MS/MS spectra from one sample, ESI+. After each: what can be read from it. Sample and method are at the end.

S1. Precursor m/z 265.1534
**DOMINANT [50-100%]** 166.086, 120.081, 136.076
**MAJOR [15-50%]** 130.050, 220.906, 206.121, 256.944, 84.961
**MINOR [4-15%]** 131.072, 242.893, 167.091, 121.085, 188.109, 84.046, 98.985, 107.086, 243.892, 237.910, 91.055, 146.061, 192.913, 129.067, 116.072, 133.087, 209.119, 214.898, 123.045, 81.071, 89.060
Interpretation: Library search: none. Formula: undetermined. Fragments with one fitting formula: 136.076 C8H10NO+, 130.050 C5H8NO3+, 120.081 C8H10N+. Possible markers: 136.076 (tyrosine immonium), 120.081 (phenylalanine immonium). RT = 1.7 min

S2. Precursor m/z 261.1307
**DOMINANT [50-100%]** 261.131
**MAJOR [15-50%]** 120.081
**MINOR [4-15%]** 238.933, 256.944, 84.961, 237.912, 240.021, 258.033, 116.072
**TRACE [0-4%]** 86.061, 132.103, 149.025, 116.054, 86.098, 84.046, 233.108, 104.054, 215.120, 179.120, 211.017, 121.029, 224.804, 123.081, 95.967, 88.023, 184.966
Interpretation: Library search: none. Formula: undetermined. Fragments with one fitting formula: 123.081 C8H11O+, 120.081 C8H10N+. Possible markers: 120.081 (phenylalanine immonium). RT = 1.4 min

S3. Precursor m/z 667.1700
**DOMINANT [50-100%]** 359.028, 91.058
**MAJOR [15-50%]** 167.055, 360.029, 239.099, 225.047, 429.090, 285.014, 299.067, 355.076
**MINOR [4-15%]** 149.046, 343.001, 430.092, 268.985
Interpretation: Likely siloxane background ion. Estimated probability 0.95. RT = 1.5 min

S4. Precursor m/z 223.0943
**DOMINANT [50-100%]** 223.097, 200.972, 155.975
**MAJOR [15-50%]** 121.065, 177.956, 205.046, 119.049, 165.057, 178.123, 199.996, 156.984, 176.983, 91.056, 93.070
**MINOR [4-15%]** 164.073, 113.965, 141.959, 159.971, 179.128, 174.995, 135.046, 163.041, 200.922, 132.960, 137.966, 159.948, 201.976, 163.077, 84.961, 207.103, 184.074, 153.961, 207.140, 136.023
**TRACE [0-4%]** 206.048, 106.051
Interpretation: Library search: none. Formula: undetermined. Fragments with one fitting formula: 93.070 C7H9+. RT = 1.5 min

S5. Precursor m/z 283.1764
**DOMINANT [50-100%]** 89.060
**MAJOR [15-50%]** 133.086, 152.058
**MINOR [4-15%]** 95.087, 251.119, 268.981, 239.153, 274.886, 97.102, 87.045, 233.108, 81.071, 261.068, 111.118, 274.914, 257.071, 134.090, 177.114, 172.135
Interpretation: Tentatively Hexaethylene glycol, OCCOCCOCCOCCOCCOCCO or a related isomer (C12H26O7, [M+H]+). This scan alone may not settle the call. Estimated probability 0.59. RT = 1.5 min.
Assigned peaks: 133.086 = C6H13O3+; 111.118 = C8H15+; 95.087 = C7H11+; 89.060 = C4H9O2+; 87.045 = C4H7O2+; 81.071 = C6H9+
Ranked candidates for C12H26O7 [M+H]+: Hexaethylene glycol, OCCOCCOCCOCCOCCOCCO, p=36%; other, p=64%

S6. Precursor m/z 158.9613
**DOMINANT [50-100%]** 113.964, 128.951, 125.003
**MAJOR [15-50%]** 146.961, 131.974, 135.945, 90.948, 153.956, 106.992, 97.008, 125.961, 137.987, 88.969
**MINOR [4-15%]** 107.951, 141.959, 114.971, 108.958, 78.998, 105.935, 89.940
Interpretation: Likely inorganic or metal-containing ion. Estimated probability 0.80. RT = 1.4 min

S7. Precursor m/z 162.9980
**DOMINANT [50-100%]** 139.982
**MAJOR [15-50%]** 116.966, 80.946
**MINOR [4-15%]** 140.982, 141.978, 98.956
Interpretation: Likely inorganic or metal-containing ion. Estimated probability 0.80. RT = 1.4 min

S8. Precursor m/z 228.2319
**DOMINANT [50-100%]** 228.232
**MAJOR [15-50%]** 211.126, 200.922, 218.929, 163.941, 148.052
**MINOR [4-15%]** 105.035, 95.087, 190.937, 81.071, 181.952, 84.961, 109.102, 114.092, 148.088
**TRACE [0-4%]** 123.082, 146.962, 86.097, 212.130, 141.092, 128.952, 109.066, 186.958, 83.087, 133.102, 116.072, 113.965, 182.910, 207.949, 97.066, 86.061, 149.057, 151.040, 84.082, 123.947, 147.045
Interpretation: Tentative composition C14H30NO+. The call may need more than this one scan. Much of the strong signal is not assigned to this ion. RT = 1.7 min

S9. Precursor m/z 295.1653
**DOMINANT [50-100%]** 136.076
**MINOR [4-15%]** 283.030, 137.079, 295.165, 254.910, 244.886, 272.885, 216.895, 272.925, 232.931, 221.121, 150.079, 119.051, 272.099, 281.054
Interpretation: Tentatively H-Tyr-Leu-OH, CC(C)CC(NC(=O)C(N)Cc1ccc(O)cc1)C(=O)O or a related isomer (C15H22N2O4, [M+H]+). Likely class: Carboxylic acids and derivatives. Estimated probability 0.58. RT = 1.7 min.
Assigned peaks: 295.165 = C15H23N2O4+ (precursor); 136.076 = C8H10NO+

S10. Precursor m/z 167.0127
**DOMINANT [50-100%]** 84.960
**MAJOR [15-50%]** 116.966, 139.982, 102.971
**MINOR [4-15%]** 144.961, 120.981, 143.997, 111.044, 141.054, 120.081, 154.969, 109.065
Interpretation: Likely inorganic or metal-containing ion. Estimated probability 0.80. RT = 1.5 min

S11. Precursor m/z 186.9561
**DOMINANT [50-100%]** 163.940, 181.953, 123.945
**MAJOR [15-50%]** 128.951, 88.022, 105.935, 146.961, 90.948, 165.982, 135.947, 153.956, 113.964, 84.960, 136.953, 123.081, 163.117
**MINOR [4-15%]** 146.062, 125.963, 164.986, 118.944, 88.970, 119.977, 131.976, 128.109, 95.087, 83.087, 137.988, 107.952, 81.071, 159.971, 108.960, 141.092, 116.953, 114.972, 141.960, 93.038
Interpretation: Likely inorganic or metal-containing ion. Estimated probability 0.80. RT = 1.5 min

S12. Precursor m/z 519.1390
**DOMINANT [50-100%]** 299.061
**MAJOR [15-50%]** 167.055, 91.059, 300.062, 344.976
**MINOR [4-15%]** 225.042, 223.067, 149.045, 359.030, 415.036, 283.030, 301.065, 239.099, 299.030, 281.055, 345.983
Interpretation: Likely siloxane background ion. Estimated probability 0.95. RT = 1.5 min

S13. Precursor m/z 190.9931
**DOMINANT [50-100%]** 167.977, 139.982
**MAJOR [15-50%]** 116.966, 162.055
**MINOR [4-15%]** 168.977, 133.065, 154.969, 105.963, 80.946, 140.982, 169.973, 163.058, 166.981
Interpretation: Likely inorganic or metal-containing ion. Estimated probability 0.80. RT = 1.6 min

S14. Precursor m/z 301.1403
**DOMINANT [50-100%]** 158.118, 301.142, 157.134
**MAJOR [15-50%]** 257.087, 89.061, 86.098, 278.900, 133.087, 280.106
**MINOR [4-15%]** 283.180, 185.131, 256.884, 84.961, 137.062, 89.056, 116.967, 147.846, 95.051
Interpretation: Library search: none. Formula: undetermined. Fragments with one fitting formula: 158.118 C8H16NO2+, 157.134 C8H17N2O+. RT = 1.6 min

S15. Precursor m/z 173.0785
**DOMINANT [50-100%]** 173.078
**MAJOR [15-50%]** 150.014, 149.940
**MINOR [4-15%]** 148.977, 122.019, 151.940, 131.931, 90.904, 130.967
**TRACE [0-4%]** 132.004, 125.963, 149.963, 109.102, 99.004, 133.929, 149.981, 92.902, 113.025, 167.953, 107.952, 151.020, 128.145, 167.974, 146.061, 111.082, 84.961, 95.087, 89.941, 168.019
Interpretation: Tentative composition C6H14NaO4+. The call may need more than this one scan. RT = 1.5 min

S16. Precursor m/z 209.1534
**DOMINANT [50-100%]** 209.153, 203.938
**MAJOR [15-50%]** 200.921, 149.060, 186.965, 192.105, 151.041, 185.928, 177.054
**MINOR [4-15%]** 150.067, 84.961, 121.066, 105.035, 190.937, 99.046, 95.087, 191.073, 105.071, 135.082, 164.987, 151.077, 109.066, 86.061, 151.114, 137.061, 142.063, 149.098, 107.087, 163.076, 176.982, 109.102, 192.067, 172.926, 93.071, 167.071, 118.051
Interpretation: Tentative composition C13H21O2+. Much of the strong signal is not assigned to this ion. RT = 1.7 min

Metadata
Species named by the depositors: Homo sapiens
Acquired on: Q Exactive
Preparation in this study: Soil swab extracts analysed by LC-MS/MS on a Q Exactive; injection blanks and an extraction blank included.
Sample metadata: health: pre rupture; setting: pine forest; treatment: corpse decomposition; material: soil beneath corpse left hip; time: 4 days since placement
Title: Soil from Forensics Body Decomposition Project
